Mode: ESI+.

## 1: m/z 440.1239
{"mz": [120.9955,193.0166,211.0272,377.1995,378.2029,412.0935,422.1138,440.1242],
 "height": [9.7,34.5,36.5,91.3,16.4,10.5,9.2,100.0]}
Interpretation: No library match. Formula: undetermined. Losses from the precursor: H2O to 422.1138, C2H4 to 412.0935. Retention time: 74.7 min.

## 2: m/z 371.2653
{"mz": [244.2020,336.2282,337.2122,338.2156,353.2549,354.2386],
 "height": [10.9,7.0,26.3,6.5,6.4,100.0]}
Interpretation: [M+H]+ of C18H34N4O4; a weak lead is N'-[6-[(6-amino-6-oxohexanoyl)amino]hexyl]hexanediamide, NC(=O)CCCCC(=O)NCCCCCCNC(=O)CCCCC(N)=O or something close to it. Estimated probability 0.50. Retention time: 73.2 min.
Ranked candidates for C18H34N4O4 [M+H]+: 0.39 N'-[6-[(6-amino-6-oxohexanoyl)amino]hexyl]hexanediamide, NC(=O)CCCCC(=O)NCCCCCCNC(=O)CCCCC(N)=O; 0.61 not listed

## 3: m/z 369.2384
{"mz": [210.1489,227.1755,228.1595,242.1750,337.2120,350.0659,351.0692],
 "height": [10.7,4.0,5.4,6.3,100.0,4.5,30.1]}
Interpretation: Tentative composition C19H33N2O5+. Estimated probability 0.61. Retention time: 74.0 min.

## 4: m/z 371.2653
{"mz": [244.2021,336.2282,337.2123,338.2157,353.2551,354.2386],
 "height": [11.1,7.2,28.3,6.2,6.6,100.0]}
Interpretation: [M+H]+ of C18H34N4O4; a weak lead is N'-[6-[(6-amino-6-oxohexanoyl)amino]hexyl]hexanediamide, NC(=O)CCCCC(=O)NCCCCCCNC(=O)CCCCC(N)=O or something close to it. Estimated probability 0.50. Retention time: 72.2 min.
Ranked candidates for C18H34N4O4 [M+H]+: 0.39 N'-[6-[(6-amino-6-oxohexanoyl)amino]hexyl]hexanediamide, NC(=O)CCCCC(=O)NCCCCCCNC(=O)CCCCC(N)=O; 0.61 not listed

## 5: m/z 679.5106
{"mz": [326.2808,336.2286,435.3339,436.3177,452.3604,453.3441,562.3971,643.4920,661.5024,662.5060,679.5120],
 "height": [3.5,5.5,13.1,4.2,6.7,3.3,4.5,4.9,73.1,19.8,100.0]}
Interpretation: [M+H]+ of C36H66N6O6; best candidate, uncertain: O=C1CCCCC(=O)NCCCCCCNC(=O)CCCCC(=O)NCCCCCCNC(=O)CCCCC(=O)NCCCCCCN1. Estimated probability 0.63. Retention time: 75.2 min.
Ranked candidates for C36H66N6O6 [M+H]+: 0.63 O=C1CCCCC(=O)NCCCCCCNC(=O)CCCCC(=O)NCCCCCCNC(=O)CCCCC(=O)NCCCCCCN1; 0.37 not listed

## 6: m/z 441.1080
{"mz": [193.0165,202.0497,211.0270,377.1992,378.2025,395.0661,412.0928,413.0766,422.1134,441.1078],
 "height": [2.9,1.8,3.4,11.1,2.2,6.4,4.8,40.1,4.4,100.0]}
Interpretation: Tentative composition C25H17N2O6+. Estimated probability 0.54. Retention time: 75.1 min.
Ranked candidates for C25H16N2O6 [M+H]+: 0.18 CCOC(=O)c1ccc(N2C(=O)c3ccc(-c4nc5ccccc5c(=O)o4)cc3C2=O)cc1; 0.04 CCOC(=O)c1cccc(N2C(=O)c3ccc(-c4nc5ccccc5c(=O)o4)cc3C2=O)c1 (in silico); 0.78 not listed

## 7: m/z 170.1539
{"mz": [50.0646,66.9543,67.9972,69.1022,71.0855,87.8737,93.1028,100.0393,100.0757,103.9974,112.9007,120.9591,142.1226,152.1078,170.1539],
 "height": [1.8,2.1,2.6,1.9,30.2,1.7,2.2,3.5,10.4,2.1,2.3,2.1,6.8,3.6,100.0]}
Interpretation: Tentative composition C10H20NO+. The call may need more than this one scan. Estimated probability 0.64. Retention time: 73.2 min.

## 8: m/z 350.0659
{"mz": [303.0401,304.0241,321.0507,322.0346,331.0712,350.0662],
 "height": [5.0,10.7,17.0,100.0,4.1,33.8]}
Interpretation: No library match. Formula: undetermined. Losses from the precursor: C2H4 to 322.0346, C2H6O to 304.0241. Retention time: 75.0 min.

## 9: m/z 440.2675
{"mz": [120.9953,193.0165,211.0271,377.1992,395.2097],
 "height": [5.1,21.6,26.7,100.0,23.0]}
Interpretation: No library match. Candidate ion formulas, none certain: C20H42NO7S+ (81% of fragment height). Losses from the precursor: C2H7N to 395.2097. Retention time: 74.3 min.

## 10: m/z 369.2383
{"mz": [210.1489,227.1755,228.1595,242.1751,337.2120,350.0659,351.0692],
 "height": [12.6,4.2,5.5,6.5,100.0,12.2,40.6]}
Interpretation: Tentative composition C19H33N2O5+. Estimated probability 0.61. Retention time: 72.3 min.

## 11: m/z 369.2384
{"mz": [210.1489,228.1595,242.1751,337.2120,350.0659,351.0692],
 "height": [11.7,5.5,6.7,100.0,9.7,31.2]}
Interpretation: Tentative composition C19H33N2O5+. Estimated probability 0.61. Retention time: 74.5 min.

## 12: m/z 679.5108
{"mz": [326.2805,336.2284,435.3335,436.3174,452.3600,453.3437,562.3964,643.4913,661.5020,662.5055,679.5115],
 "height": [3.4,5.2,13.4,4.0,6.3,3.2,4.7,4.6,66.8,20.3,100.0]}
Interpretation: [M+H]+ of C36H66N6O6; best candidate, uncertain: O=C1CCCCC(=O)NCCCCCCNC(=O)CCCCC(=O)NCCCCCCNC(=O)CCCCC(=O)NCCCCCCN1. Estimated probability 0.63. Retention time: 72.9 min.
Ranked candidates for C36H66N6O6 [M+H]+: 0.63 O=C1CCCCC(=O)NCCCCCCNC(=O)CCCCC(=O)NCCCCCCNC(=O)CCCCC(=O)NCCCCCCN1; 0.37 not listed

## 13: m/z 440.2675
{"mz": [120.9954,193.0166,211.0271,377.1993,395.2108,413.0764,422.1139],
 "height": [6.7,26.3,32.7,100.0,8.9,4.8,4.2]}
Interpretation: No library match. Candidate ion formulas, none certain: C20H42NO7S+ (68% of fragment height). Retention time: 75.6 min.

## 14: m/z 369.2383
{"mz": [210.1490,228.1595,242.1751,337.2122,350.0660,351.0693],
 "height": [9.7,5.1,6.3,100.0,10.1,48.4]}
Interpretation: Tentative composition C19H33N2O5+. Estimated probability 0.61. Retention time: 72.8 min.

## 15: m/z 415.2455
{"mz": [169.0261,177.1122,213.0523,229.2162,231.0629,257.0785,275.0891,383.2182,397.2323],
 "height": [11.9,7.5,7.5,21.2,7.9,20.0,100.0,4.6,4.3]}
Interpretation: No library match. Candidate ion formulas, none certain: C18H40O8P+ (84% of fragment height). If right, neutral C18H39O8P, [M+H]+. Retention time: 74.0 min.

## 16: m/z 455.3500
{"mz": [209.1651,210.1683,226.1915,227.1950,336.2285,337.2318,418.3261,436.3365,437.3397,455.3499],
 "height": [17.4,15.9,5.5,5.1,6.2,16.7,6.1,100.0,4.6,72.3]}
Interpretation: Tentative composition C24H45N4O4+. What was isolated is the M+2 isotope of that ion. Retention time: 75.3 min.

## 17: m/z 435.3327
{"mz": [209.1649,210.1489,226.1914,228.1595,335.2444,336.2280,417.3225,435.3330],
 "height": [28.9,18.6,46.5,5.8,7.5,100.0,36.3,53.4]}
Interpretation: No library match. Candidate ion formulas, none certain: C24H43N4O3+ (100% of fragment height). If right, neutral C24H42N4O3, [M+H]+. Losses from the precursor: H2O to 417.3225. Retention time: 74.4 min.

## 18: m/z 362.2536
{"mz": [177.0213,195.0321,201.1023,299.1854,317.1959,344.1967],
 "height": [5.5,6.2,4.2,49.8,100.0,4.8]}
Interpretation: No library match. Candidate ion formulas, none certain: C18H36NO6+ (61% of fragment height). Losses from the precursor: C2H7N to 317.1959. Retention time: 72.5 min.

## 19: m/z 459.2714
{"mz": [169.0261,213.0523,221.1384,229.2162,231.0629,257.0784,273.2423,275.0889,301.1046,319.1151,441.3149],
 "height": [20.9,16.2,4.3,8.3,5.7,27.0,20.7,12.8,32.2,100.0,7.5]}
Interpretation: [M+H]+ of C20H43O9P; a weak lead is CCCCCCCCCCOCCOCCOCCOCCOCCOP(=O)(O)O or something close to it. Likely class: Organic phosphoric acids and derivatives. Estimated probability 0.52. Retention time: 74.2 min.
Ranked candidates for C20H43O9P [M+H]+: 0.41 CCCCCCCCCCOCCOCCOCCOCCOCCOP(=O)(O)O; 0.59 not listed

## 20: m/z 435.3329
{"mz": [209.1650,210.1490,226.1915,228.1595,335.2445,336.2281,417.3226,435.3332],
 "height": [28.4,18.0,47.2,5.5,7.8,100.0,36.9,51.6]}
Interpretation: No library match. Candidate ion formulas, none certain: C24H43N4O3+ (100% of fragment height). If right, neutral C24H42N4O3, [M+H]+. Losses from the precursor: H2O to 417.3226. Retention time: 73.3 min.

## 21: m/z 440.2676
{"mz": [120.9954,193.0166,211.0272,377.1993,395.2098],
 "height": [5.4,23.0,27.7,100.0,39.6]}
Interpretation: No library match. Candidate ion formulas, none certain: C20H42NO7S+ (83% of fragment height). Losses from the precursor: C2H7N to 395.2098. Retention time: 73.8 min.

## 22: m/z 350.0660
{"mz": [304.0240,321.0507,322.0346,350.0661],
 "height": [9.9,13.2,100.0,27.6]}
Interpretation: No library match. Formula: undetermined. Losses from the precursor: C2H4 to 322.0346. Retention time: 75.5 min.

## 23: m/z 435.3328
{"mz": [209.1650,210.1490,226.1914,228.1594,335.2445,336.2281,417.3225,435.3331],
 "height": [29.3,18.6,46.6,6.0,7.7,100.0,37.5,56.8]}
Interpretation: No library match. Candidate ion formulas, none certain: C24H43N4O3+ (100% of fragment height). If right, neutral C24H42N4O3, [M+H]+. Losses from the precursor: H2O to 417.3225. Retention time: 75.0 min.

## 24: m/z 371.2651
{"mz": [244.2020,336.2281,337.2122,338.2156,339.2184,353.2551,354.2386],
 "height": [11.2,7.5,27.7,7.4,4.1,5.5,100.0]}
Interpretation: [M+H]+ of C18H34N4O4; a weak lead is N'-[6-[(6-amino-6-oxohexanoyl)amino]hexyl]hexanediamide, NC(=O)CCCCC(=O)NCCCCCCNC(=O)CCCCC(N)=O or something close to it. Estimated probability 0.50. Retention time: 74.5 min.
Ranked candidates for C18H34N4O4 [M+H]+: 0.39 N'-[6-[(6-amino-6-oxohexanoyl)amino]hexyl]hexanediamide, NC(=O)CCCCC(=O)NCCCCCCNC(=O)CCCCC(N)=O; 0.61 not listed

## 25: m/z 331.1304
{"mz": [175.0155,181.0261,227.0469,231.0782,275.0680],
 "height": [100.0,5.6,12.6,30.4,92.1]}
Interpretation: Tentative composition C15H24O6P+. Estimated probability 0.50. Retention time: 75.4 min.
Ranked candidates for C15H23O6P [M+H]+: 0.15 CCCCOP(=O)(OCC1(CO)COC1)Oc1ccccc1 (in silico); 0.85 not listed

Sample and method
Source given for the study: environmental samples
Instrument: LTQ Orbitrap Velos Pro
Study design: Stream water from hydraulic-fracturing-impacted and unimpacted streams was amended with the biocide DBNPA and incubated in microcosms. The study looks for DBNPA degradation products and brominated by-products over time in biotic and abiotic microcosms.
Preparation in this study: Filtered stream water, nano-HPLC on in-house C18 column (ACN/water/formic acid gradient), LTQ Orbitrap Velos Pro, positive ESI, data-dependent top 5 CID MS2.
Microcosm type: abiotic
Setting: Alex Branch stream
Treatment: DBNPA biocide
Time: day 0
Health: hydraulic fracturing impacted
Material: stream water
Title: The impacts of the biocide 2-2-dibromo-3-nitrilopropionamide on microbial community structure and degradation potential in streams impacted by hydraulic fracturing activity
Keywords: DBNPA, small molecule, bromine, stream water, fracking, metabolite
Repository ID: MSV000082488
